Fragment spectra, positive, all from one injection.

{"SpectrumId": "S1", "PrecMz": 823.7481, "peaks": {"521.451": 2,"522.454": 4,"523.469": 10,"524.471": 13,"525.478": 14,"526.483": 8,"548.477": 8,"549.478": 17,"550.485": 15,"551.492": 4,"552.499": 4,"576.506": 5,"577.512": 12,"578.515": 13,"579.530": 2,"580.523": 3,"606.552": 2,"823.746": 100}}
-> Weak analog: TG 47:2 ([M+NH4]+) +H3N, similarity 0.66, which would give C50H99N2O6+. tR 10.1 min.

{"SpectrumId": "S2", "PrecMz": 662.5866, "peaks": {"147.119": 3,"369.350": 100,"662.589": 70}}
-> Ion formula C45H76NO2+; adduct and structure open. A better scan would help confirm this. tR 10.3 min.

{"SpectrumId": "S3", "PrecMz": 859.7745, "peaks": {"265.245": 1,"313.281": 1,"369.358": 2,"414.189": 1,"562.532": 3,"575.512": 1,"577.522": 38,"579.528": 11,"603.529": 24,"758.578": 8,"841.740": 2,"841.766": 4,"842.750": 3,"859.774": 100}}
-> Ion formula C55H103O6+; adduct and structure open. This ion alone may not settle the call. tR 10.6 min.

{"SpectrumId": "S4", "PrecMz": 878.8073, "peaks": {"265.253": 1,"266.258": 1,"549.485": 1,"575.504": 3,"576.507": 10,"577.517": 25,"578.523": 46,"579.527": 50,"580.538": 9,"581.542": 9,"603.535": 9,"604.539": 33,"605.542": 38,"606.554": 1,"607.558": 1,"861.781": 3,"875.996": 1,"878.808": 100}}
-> Ion formula C55H106NO6+; adduct and structure open. What was isolated is the M+2 isotope of that ion. tR 10.6 min.

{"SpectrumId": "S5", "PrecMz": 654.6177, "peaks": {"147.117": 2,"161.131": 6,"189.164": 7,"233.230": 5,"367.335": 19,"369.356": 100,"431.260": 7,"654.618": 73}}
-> Tentative composition C44H80NO2+. A better scan would help confirm this. tR 10.8 min.

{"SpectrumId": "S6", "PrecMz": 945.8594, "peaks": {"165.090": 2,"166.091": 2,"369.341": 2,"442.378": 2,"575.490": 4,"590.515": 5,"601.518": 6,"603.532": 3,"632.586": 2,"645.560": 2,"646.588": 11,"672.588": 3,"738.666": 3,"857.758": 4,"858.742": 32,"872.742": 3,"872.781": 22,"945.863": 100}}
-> Tentative composition C59H113N2O6+. This ion alone may not settle the call. tR 10.9 min.

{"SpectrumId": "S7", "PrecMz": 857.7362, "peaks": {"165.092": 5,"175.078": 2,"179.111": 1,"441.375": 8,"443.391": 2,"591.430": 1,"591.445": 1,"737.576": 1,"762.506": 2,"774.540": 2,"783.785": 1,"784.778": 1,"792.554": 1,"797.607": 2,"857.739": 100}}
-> Tentative composition C53H102KO5+. This ion alone may not settle the call. tR 11.0 min.

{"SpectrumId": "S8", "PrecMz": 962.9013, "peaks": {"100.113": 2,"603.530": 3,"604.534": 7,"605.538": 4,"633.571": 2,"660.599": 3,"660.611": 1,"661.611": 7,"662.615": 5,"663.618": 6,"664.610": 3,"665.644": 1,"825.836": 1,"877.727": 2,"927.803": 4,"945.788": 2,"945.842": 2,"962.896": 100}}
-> Tentative composition C61H118NO6+. What was isolated is the M+2 isotope of that ion. tR 11.0 min.

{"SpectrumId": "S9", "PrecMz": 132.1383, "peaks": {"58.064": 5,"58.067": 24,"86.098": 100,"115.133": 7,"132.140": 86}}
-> Tentative composition C7H18NO+. This spectrum alone may not be enough to confirm it. Much of the strong signal is not assigned to this ion. tR 11.1 min.

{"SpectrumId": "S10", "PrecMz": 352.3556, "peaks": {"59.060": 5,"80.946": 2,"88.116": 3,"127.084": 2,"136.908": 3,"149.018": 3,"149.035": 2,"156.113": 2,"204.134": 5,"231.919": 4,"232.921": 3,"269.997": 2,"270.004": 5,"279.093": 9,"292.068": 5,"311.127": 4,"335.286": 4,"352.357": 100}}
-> Low-mass fragments fit 59.060 C2H7N2+. tR 12.6 min.

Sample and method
This injection: run type: pooled QC; method: positive mode
Project: Metabolomics Workbench ST000671 - GNPS - LCR/HCR rat mitochondrial study
Repository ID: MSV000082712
